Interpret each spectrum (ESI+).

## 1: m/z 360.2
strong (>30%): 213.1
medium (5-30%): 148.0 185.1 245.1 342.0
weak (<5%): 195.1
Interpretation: Best ion formula, uncertain: C16H30N3O6+. The call may need more than this one scan. (p = 0.61). Retention time: 27.1 min. CE 35.

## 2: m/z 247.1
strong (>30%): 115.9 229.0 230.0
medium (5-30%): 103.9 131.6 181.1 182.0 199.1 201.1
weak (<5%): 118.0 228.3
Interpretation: Best ion formula, uncertain: C10H19N2O3S+. The call may need more than this one scan. Retention time: 27.3 min. CE 35.

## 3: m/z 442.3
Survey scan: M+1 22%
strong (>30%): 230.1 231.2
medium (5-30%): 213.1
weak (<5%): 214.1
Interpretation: Best ion formula, uncertain: C20H36N5O6+. The call may need more than this one scan. Retention time: 28.0 min. CE 35.

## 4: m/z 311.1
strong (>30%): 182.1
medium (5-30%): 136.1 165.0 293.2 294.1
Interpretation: [M+H]+ of C14H18N2O6; best candidate, uncertain: Glutamyltyrosine, NC(CCC(=O)NC(Cc1ccc(O)cc1)C(=O)O)C(=O)O. The call may need more than this one scan. (p = 0.62). Retention time: 27.4 min. CE 35.
Chance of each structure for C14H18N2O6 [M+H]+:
- Glutamyltyrosine, NC(CCC(=O)NC(Cc1ccc(O)cc1)C(=O)O)C(=O)O 0.62
- none of these 0.38

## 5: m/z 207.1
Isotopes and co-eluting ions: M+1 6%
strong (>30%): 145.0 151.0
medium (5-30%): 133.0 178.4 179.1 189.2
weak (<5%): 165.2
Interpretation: Best ion formula, uncertain: C11H15N2O2+. The call may need more than this one scan. Retention time: 24.5 min. CE 35.

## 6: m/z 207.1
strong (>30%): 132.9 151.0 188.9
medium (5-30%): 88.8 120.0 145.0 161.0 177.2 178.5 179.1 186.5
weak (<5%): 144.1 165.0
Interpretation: Best ion formula, uncertain: C11H15N2O2+. Another ion of the same compound would help confirm this. Retention time: 25.3 min. CE 35.

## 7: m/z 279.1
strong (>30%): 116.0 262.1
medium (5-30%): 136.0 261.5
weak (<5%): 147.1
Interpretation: Best ion formula, uncertain: C14H19N2O4+. The call may need more than this one scan. Retention time: 28.2 min. CE 35.

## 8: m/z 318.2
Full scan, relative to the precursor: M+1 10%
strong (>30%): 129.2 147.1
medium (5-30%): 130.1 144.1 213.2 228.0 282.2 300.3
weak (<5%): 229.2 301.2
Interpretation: Best ion formula, uncertain: C14H28N3O5+. The call may need more than this one scan. Retention time: 25.4 min. CE 35.

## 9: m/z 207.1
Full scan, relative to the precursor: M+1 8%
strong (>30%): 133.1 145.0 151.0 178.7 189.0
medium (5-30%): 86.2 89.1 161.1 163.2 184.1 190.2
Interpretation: Best ion formula, uncertain: C11H15N2O2+. The call may need more than this one scan. Retention time: 26.5 min. CE 35.

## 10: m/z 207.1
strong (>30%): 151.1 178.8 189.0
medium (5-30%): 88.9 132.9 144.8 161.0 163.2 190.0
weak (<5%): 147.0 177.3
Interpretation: Best ion formula, uncertain: C11H15N2O2+. Another ion of the same compound would help confirm this. Retention time: 25.2 min. CE 35.

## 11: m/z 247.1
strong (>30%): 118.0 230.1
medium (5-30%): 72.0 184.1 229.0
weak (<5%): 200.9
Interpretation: Best ion formula, uncertain: C10H19N2O5+. The call may need more than this one scan. (p = 0.60). Retention time: 24.0 min. CE 35.

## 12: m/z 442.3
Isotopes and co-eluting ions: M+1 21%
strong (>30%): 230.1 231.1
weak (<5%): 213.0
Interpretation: Best ion formula, uncertain: C20H36N5O6+. The call may need more than this one scan. (p = 0.70). Retention time: 28.0 min. CE 35.

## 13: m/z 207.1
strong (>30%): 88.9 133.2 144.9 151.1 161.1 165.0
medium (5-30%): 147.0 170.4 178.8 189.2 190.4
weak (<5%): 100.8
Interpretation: Best ion formula, uncertain: C11H15N2O2+. The call may need more than this one scan. The spectrum may be mixed. Retention time: 24.1 min. CE 35.

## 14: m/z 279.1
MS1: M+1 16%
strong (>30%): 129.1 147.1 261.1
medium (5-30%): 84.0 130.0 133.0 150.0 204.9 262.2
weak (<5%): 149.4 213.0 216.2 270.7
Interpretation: Best ion formula, uncertain: C14H19N2O4+. The call may need more than this one scan. (p = 0.76). Retention time: 23.4 min. CE 35.
Chance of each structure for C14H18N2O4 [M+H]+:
- tyrosyl-proline, NC(Cc1ccc(O)cc1)C(=O)N1CCCC1C(=O)O 0.30
- none of these 0.70

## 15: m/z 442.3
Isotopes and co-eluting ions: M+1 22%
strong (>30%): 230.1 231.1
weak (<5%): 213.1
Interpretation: Best ion formula, uncertain: C20H36N5O6+. The call may need more than this one scan. (p = 0.68). Retention time: 28.1 min. CE 35.

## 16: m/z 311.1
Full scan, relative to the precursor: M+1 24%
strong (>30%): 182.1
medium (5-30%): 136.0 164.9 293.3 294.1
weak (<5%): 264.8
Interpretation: [M+H]+ of C14H18N2O6; best candidate, uncertain: Glutamyltyrosine, NC(CCC(=O)NC(Cc1ccc(O)cc1)C(=O)O)C(=O)O. The call may need more than this one scan. (p = 0.68). Retention time: 27.4 min. CE 35.
Chance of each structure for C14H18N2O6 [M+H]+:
- Glutamyltyrosine, NC(CCC(=O)NC(Cc1ccc(O)cc1)C(=O)O)C(=O)O 0.68
- none of these 0.32

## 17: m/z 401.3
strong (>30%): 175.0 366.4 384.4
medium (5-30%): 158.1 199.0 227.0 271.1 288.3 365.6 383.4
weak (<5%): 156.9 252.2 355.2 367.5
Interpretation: Best ion formula, uncertain: C18H37N6O4+. The call may need more than this one scan. Retention time: 24.9 min. CE 35.

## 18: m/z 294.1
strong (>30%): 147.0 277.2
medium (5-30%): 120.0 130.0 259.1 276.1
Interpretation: Best ion formula, uncertain: C14H20N3O4+. The call may need more than this one scan. Retention time: 23.9 min. CE 35.

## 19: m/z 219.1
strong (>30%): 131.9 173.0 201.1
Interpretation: Best ion formula, uncertain: C9H19N2O4+. The call may need more than this one scan. Retention time: 27.1 min. CE 35.

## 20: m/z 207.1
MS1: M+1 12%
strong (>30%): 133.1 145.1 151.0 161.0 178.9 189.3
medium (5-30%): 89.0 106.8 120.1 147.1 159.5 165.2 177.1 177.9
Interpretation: Best ion formula, uncertain: C11H15N2O2+. The call may need more than this one scan. Retention time: 24.4 min. CE 35.

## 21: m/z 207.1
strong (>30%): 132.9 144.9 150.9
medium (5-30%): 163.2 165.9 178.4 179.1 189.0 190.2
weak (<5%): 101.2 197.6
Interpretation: Best ion formula, uncertain: C11H15N2O2+. The call may need more than this one scan. Retention time: 26.9 min. CE 35.

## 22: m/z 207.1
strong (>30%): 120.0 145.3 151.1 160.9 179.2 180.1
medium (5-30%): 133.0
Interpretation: Best ion formula, uncertain: C11H15N2O2+. The call may need more than this one scan. Retention time: 26.1 min. CE 35.

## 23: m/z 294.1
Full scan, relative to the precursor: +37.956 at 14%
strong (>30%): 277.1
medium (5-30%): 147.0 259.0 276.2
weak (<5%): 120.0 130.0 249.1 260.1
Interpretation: Best ion formula, uncertain: C14H20N3O4+. The call may need more than this one scan. Retention time: 23.8 min. CE 35.

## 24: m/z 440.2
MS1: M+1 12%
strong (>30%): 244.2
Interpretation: Best ion formula, uncertain: C20H34N5O6+. The call may need more than this one scan. (p = 0.78). Retention time: 24.6 min. CE 35.
Chance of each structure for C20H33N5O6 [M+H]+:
- CC(C)C(NC(=O)C1CCCN1)C(=O)N1CCCC1C(=O)NC(CCC(N)=O)C(=O)O (in silico) 0.17
- none of these 0.83

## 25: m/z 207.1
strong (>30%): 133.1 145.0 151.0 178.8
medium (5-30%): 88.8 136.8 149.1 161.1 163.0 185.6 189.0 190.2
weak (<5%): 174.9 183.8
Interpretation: Best ion formula, uncertain: C11H15N2O2+. The call may need more than this one scan. Retention time: 27.4 min. CE 35.

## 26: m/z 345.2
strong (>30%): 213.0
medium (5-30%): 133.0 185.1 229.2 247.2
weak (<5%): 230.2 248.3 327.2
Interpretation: Best ion formula, uncertain: C15H29N4O5+. The call may need more than this one scan. Retention time: 24.0 min. CE 35.

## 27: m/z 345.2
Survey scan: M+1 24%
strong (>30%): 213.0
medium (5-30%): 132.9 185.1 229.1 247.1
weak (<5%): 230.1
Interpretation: Best ion formula, uncertain: C15H29N4O5+. The call may need more than this one scan. Retention time: 24.0 min. CE 35.

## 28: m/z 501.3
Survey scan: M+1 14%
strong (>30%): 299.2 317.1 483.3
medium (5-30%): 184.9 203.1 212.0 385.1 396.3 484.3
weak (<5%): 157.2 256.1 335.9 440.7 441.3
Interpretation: Best ion formula, uncertain: C21H37N6O8+. The call may need more than this one scan. (p = 0.61). Retention time: 25.1 min. CE 35.

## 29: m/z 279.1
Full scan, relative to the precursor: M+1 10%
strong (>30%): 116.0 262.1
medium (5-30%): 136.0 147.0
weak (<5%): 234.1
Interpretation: Best ion formula, uncertain: C14H19N2O4+. The call may need more than this one scan. Retention time: 28.2 min. CE 35.

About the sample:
Listed for the study as a whole: food metagenome, blank sample
Instrument: LTQ-FT (Thermo Fisher Scientific)
This injection: food: Cheese (Parmesan); organism: food metagenome
Title: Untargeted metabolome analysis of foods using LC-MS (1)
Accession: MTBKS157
